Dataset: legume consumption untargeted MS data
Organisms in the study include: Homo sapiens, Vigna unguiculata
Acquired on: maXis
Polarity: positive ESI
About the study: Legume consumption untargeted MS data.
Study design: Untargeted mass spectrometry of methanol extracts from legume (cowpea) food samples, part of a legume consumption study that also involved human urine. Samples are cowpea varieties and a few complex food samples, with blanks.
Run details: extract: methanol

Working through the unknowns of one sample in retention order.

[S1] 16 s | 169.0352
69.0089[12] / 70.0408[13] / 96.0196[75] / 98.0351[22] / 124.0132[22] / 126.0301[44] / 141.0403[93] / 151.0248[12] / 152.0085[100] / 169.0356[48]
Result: Mass differences fit NH3 to 152.0085, CO to 141.0403, HNCO to 126.0301, CH3NO to 124.0132. Low-mass fragments fit 98.0351 C3H4N3O+, 96.0196 C3H2N3O+, 69.0089 C2HN2O+.

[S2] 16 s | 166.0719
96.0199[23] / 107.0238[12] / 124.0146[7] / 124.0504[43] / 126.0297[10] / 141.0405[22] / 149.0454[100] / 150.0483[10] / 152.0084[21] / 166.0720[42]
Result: Mass differences fit NH3 to 149.0454. Low-mass fragments fit 96.0199 C3H2N3O+.

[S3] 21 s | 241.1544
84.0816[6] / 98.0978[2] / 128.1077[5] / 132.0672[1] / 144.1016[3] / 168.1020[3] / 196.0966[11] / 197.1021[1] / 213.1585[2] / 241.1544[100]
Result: Mass differences fit C2H7N to 196.0966. Low-mass fragments fit 128.1077 C7H14NO+, 84.0816 C5H10N+. Often a marker: 84.0816 (lysine or pipecolate immonium); isomers are possible.

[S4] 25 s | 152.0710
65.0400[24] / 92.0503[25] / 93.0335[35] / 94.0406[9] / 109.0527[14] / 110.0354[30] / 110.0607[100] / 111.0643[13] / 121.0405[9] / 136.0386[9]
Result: [M+H]+ of C8H9NO2, probably Acetaminophen, CC(=O)Nc1ccc(O)cc1. (p = 0.87).
Possible structures for C8H9NO2 [M+H]+ (probability): Acetaminophen, CC(=O)Nc1ccc(O)cc1, p=87%; not listed, p=13%
Assigned peaks: m/z 110.0607 C6H8NO+ loss of C2H2O; m/z 109.0527 C6H7NO+•; m/z 93.0335 C6H5O+ loss of C2H5NO; m/z 92.0503 C6H6N+ loss of C2H4O2

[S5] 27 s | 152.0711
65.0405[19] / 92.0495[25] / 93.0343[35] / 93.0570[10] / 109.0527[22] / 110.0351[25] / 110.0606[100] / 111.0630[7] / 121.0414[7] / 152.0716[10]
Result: [M+H]+ of C8H9NO2, probably Acetaminophen, CC(=O)Nc1ccc(O)cc1. (p = 0.87).
Possible structures for C8H9NO2 [M+H]+ (probability): Acetaminophen, CC(=O)Nc1ccc(O)cc1, p=87%; not listed, p=13%
Assigned peaks: m/z 152.0716 C8H10NO2+ (precursor); m/z 110.0606 C6H8NO+ loss of C2H2O; m/z 109.0527 C6H7NO+•; m/z 93.0343 C6H5O+ loss of C2H5NO; m/z 92.0495 C6H6N+ loss of C2H4O2

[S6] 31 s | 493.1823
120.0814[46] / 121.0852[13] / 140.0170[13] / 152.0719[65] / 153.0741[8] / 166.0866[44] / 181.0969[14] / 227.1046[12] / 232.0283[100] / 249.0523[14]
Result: Low-mass fragments fit 152.0719 C8H10NO2+, 120.0814 C8H10N+. Often a marker: 120.0814 (phenylalanine immonium); isomers are possible.

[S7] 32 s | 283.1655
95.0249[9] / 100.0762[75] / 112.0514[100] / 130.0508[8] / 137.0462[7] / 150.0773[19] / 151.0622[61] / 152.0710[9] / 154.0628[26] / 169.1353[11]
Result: Low-mass fragments fit 169.1353 C9H17N2O+, 130.0508 C5H8NO3+, 100.0762 C5H10NO+, 95.0249 C4H3N2O+.

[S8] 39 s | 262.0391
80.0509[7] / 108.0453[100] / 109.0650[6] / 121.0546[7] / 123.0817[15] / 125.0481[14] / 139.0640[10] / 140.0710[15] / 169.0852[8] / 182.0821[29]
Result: Mass differences fit SO3 to 182.0821. Formula candidates: C9H12NO6S+, score 0.54. Top candidate: [M+H]+ of C9H11NO6S. Assuming C9H12NO6S+: peaks explained: 182.0821 C9H12NO3+, 140.0710 C7H10NO2+, 109.0650 C7H9O+, 108.0453 C6H6NO+, 80.0509 C5H6N+. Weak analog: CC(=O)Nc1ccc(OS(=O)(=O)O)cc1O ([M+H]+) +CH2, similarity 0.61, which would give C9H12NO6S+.

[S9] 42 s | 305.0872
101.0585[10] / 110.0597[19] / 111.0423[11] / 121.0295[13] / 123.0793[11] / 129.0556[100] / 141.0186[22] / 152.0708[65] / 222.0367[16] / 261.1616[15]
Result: Mass differences fit C6H8O6 to 129.0556. Low-mass fragments fit 129.0556 C6H9O3+.

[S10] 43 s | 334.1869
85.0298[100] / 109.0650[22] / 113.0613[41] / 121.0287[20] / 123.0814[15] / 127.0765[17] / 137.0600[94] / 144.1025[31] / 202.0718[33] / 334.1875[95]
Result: A weak lead: CAR 8:1;O3, C15H27NO7, [M+H]+. (p = 0.62).
Assigned peaks: m/z 334.1875 C15H28NO7+ (precursor); m/z 202.0718 C8H12NO5+ loss of C7H16O2; m/z 144.1025 C7H14NO2+ loss of C8H14O5; m/z 137.0600 C8H9O2+ loss of C7H19NO5; m/z 127.0765 C7H11O2+; m/z 121.0287 C7H5O2+; m/z 113.0613 C6H9O2+; m/z 109.0650 C7H9O+; m/z 85.0298 C4H5O2+

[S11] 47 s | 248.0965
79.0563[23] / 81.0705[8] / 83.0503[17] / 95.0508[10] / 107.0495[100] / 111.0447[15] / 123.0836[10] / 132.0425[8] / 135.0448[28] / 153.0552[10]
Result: Ion formula probably C10H18NO4S+. (p = 0.77).
Assigned peaks: m/z 153.0552 C8H9O3+ loss of C2H9NOS; m/z 135.0448 C8H7O2+ loss of C2H11NO2S; m/z 111.0447 C6H7O2+ loss of C4H11NO2S; m/z 107.0495 C7H7O+ loss of C3H11NO3S; m/z 83.0503 C5H7O+ loss of C5H11NO3S; m/z 81.0705 C6H9+ loss of C4H9NO4S

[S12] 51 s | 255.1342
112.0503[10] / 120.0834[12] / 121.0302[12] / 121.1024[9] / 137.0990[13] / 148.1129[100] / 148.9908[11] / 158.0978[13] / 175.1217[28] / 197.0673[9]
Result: Likely formula C12H18N2O4 ([M+H]+, ion C12H19N2O4+). A better scan would help confirm this. (p = 0.80).
Possible structures for C12H18N2O4 [M+H]+ (probability): pyrraline, NC(CCCCn1c(C=O)ccc1CO)C(=O)O, p=30%; not listed, p=70%
Assigned peaks: m/z 158.0978 C11H12N+ loss of CH7NO4; m/z 148.1129 C10H14N+ loss of C2H5NO4; m/z 121.1024 C9H13+ loss of C3H6N2O4

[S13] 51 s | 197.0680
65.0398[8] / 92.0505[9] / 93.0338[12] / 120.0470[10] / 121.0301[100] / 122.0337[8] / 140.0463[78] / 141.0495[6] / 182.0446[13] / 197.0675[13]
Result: [M+H]+ of C7H8N4O3; best candidate, uncertain: 1,7-dimethyluric acid, Cn1c(=O)[nH]c2[nH]c(=O)n(C)c2c1=O. (p = 0.62).
Possible structures for C7H8N4O3 [M+H]+ (probability): 1,7-dimethyluric acid, Cn1c(=O)[nH]c2[nH]c(=O)n(C)c2c1=O, p=62%; 1,3-dimethyluric acid, Cn1c(=O)c2[nH]c(=O)[nH]c2n(C)c1=O, p=4%; not listed, p=34%
Assigned peaks: m/z 197.0675 C7H9N4O3+ (precursor); m/z 182.0446 C6H6N4O3+•; m/z 140.0463 C5H6N3O2+ loss of C2H3NO; m/z 92.0505 C6H6N+ loss of CH3N3O3; m/z 65.0398 C5H5+ loss of C2H4N4O3

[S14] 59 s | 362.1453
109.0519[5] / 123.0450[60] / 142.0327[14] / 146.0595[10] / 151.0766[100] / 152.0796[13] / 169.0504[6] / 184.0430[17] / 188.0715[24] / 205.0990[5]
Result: Ion formula probably C15H24NO9+. Class: Organooxygen compounds. (p = 0.85).
Assigned peaks: m/z 188.0715 C11H10NO2+ loss of C4H14O7; m/z 169.0504 C8H9O4+ loss of C7H15NO5; m/z 151.0766 C9H11O2+; m/z 123.0450 C7H7O2+

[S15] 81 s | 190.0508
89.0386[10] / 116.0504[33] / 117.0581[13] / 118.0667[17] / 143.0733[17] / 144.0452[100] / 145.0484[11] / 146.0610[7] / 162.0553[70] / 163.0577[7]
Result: [M+H]+ of C10H7NO3, probably Kynurenic acid, O=C(O)c1cc(=O)c2ccccc2[nH]1. Class: Quinolines and derivatives. (p = 0.73).
Possible structures for C10H7NO3 [M+H]+ (probability): Kynurenic acid, O=C(O)c1cc(=O)c2ccccc2[nH]1, p=73%; 8-hydroxy-2-quinolinecarboxylic acid, O=C(O)c1ccc2cccc(O)c2n1, p=5%; not listed, p=22%
Assigned peaks: m/z 162.0553 C9H8NO2+ loss of CO; m/z 146.0610 C9H8NO+ loss of CO2; m/z 144.0452 C9H6NO+ loss of CH2O2; m/z 118.0667 C8H8N+ loss of C2O3; m/z 117.0581 C8H7N+•; m/z 116.0504 C8H6N+ loss of C2H2O3; m/z 89.0386 C7H5+ loss of C3H3NO3

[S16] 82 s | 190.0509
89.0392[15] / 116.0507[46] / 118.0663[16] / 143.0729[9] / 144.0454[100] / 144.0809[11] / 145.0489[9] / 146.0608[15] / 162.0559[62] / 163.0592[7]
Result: [M+H]+ of C10H7NO3, probably Kynurenic acid, O=C(O)c1cc(=O)c2ccccc2[nH]1. (p = 0.72).
Possible structures for C10H7NO3 [M+H]+ (probability): Kynurenic acid, O=C(O)c1cc(=O)c2ccccc2[nH]1, p=72%; 8-hydroxy-2-quinolinecarboxylic acid, O=C(O)c1ccc2cccc(O)c2n1, p=5%; not listed, p=23%
Assigned peaks: m/z 162.0559 C9H8NO2+ loss of CO; m/z 146.0608 C9H8NO+ loss of CO2; m/z 144.0454 C9H6NO+ loss of CH2O2; m/z 118.0663 C8H8N+ loss of C2O3; m/z 116.0507 C8H6N+ loss of C2H2O3; m/z 89.0392 C7H5+ loss of C3H3NO3

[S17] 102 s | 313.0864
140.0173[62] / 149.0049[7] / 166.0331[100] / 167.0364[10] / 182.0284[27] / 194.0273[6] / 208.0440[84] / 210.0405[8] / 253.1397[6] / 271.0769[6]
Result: [M+H]+ of C13H16N2O5S; best candidate, uncertain: Acetaminophen mercapturate, CC(=O)Nc1ccc(O)c(SCC(NC(C)=O)C(=O)O)c1. Class: Carboxylic acids and derivatives. (p = 0.61).
Possible structures for C13H16N2O5S [M+H]+ (probability): Acetaminophen mercapturate, CC(=O)Nc1ccc(O)c(SCC(NC(C)=O)C(=O)O)c1, p=61%; not listed, p=39%
Assigned peaks: m/z 271.0769 C11H15N2O4S+ loss of C2H2O; m/z 210.0405 C9H8NO5+ loss of C4H9NS; m/z 208.0440 C10H10NO2S+ loss of C3H7NO3; m/z 194.0273 C9H8NO2S+ loss of C4H9NO3; m/z 182.0284 C8H8NO2S+ loss of C5H9NO3; m/z 166.0331 C8H8NOS+ loss of C5H9NO4; m/z 140.0173 C6H6NOS+ loss of C7H11NO4

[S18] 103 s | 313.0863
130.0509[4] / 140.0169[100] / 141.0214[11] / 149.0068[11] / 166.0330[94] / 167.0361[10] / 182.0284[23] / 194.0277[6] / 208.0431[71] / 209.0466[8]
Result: [M+H]+ of C13H16N2O5S; best candidate, uncertain: Acetaminophen mercapturate, CC(=O)Nc1ccc(O)c(SCC(NC(C)=O)C(=O)O)c1. Class: Carboxylic acids and derivatives. (p = 0.63).
Possible structures for C13H16N2O5S [M+H]+ (probability): Acetaminophen mercapturate, CC(=O)Nc1ccc(O)c(SCC(NC(C)=O)C(=O)O)c1, p=63%; not listed, p=37%
Assigned peaks: m/z 208.0431 C10H10NO2S+ loss of C3H7NO3; m/z 194.0277 C9H8NO2S+ loss of C4H9NO3; m/z 182.0284 C8H8NO2S+ loss of C5H9NO3; m/z 166.0330 C8H8NOS+ loss of C5H9NO4; m/z 149.0068 C8H5OS+ loss of C5H12N2O4; m/z 140.0169 C6H6NOS+ loss of C7H11NO4; m/z 130.0509 C5H8NO3+ loss of C8H9NO2S

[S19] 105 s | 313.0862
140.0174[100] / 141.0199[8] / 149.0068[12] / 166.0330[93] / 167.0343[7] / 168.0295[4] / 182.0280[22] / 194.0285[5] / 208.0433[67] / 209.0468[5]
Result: [M+H]+ of C13H16N2O5S; best candidate, uncertain: Acetaminophen mercapturate, CC(=O)Nc1ccc(O)c(SCC(NC(C)=O)C(=O)O)c1. (p = 0.63).
Possible structures for C13H16N2O5S [M+H]+ (probability): Acetaminophen mercapturate, CC(=O)Nc1ccc(O)c(SCC(NC(C)=O)C(=O)O)c1, p=63%; not listed, p=37%
Assigned peaks: m/z 208.0433 C10H10NO2S+ loss of C3H7NO3; m/z 194.0285 C9H8NO2S+ loss of C4H9NO3; m/z 182.0280 C8H8NO2S+ loss of C5H9NO3; m/z 168.0295 C7H6NO4+ loss of C6H11NOS; m/z 166.0330 C8H8NOS+ loss of C5H9NO4; m/z 149.0068 C8H5OS+ loss of C5H12N2O4; m/z 140.0174 C6H6NOS+ loss of C7H11NO4

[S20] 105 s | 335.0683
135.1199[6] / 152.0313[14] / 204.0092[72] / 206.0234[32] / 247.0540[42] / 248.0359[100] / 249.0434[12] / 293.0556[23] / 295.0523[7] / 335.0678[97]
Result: [M+Na]+ of C13H16N2O5S, probably Acetaminophen mercapturate, CC(=O)Nc1ccc(O)c(SCC(NC(C)=O)C(=O)O)c1. (p = 0.71).
Possible structures for C13H16N2O5S [M+Na]+ (probability): Acetaminophen mercapturate, CC(=O)Nc1ccc(O)c(SCC(NC(C)=O)C(=O)O)c1, p=71%; not listed, p=29%
Assigned peaks: m/z 335.0678 C13H16N2NaO5S+ (precursor); m/z 249.0434 C10H12NNaO3S+•; m/z 248.0359 C10H11NNaO3S+ loss of C3H5NO2; m/z 247.0540 C12H11N2O2S+ loss of CH5NaO3; m/z 204.0092 C7H8O5S+•

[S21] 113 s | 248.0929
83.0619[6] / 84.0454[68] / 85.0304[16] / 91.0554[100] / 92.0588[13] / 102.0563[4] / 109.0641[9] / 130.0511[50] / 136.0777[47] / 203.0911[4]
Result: [M+H-H2O]+ of C13H15NO5; a weak lead is N-Phenylacetylglutamic acid, O=C(O)CCC(NC(=O)Cc1ccccc1)C(=O)O or something close to it. (p = 0.61).
Possible structures for C13H15NO5 [M+H-H2O]+ (probability): N-Phenylacetylglutamic acid, O=C(O)CCC(NC(=O)Cc1ccccc1)C(=O)O, p=43%; not listed, p=57%
Assigned peaks: m/z 130.0511 C5H8NO3+ loss of C8H6O; m/z 91.0554 C7H7+ loss of C6H7NO4; m/z 84.0454 C4H6NO+ loss of C9H8O3

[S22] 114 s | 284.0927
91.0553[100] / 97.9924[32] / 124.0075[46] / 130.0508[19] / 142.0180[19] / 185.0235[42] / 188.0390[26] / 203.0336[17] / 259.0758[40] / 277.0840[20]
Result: Low-mass fragments fit 130.0508 C5H8NO3+, 91.0553 C7H7+. Often a marker: 91.0553 (benzyl or tropylium); isomers are possible.

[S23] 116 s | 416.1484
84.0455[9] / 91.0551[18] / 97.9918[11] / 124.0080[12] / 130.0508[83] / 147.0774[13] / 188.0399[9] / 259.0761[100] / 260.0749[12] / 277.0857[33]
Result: Low-mass fragments fit 147.0774 C5H11N2O3+, 130.0508 C5H8NO3+, 91.0551 C7H7+, 84.0455 C4H6NO+. Often a marker: 91.0551 (benzyl or tropylium); isomers are possible.

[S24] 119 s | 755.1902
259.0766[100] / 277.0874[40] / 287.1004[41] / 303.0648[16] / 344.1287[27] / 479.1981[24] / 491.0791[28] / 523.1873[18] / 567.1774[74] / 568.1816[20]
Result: Formula candidates: C23H40N4O22P+, score 0.08.

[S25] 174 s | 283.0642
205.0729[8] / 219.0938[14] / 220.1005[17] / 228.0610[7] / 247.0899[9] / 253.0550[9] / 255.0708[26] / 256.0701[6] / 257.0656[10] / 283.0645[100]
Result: Likely formula C16H11ClN2O ([M+H]+, ion C16H12ClN2O+).

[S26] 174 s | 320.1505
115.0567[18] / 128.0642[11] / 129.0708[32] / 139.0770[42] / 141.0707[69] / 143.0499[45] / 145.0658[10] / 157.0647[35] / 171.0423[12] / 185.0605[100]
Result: Low-mass fragments fit 141.0707 C11H9+, 129.0708 C10H9+.

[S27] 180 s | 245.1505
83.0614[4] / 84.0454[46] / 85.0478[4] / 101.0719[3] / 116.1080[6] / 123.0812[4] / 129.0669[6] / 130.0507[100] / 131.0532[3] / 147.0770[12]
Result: [M+H]+ of C11H20N2O4, probably hexanoylglutamine, CCCCCC(=O)NC(CCC(N)=O)C(=O)O. Class: Carboxylic acids and derivatives. (p = 0.78).
Possible structures for C11H20N2O4 [M+H]+ (probability): hexanoylglutamine, CCCCCC(=O)NC(CCC(N)=O)C(=O)O, p=78%; not listed, p=22%
Assigned peaks: m/z 147.0770 C5H11N2O3+ loss of C6H10O; m/z 130.0507 C5H8NO3+ loss of C6H13NO; m/z 129.0669 C5H9N2O2+ loss of C6H12O2; m/z 116.1080 C6H14NO+ loss of C5H7NO3; m/z 84.0454 C4H6NO+ loss of C7H15NO3; m/z 83.0614 C4H7N2+ loss of C7H14O4

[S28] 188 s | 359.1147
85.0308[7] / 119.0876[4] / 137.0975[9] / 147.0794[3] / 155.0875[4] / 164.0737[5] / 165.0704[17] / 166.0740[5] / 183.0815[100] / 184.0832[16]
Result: Ion formula probably C19H19O7+. (p = 0.81).
Possible structures (probability): O=C(O)C1OC(Oc2ccc3c(c2)Cc2ccccc2-3)C(O)C(O)C1O as [M+H]+, p=19%; O=C(O)C1OC(OCc2cccc(Oc3ccccc3)c2)C(O)C(O)C1O as [M+H-H2O]+, p=4%; not listed, p=77%
Assigned peaks: m/z 183.0815 C13H11O+ loss of C6H8O6; m/z 165.0704 C13H9+ loss of C6H10O7; m/z 137.0975 C9H13O+

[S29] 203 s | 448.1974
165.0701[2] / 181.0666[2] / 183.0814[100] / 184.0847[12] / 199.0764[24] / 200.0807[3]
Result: Ion formula probably C23H30NO8+. Class: Organooxygen compounds. (p = 0.64).
Assigned peaks: m/z 199.0764 C13H11O2+; m/z 183.0814 C13H11O+

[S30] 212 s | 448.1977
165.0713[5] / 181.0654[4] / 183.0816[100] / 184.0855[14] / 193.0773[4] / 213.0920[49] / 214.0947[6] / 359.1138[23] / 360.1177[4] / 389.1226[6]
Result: Ion formula probably C23H30NO8+. (p = 0.64).
Assigned peaks: m/z 359.1138 C19H19O7+ loss of C4H11NO; m/z 213.0920 C14H13O2+; m/z 183.0816 C13H11O+; m/z 165.0713 C13H9+
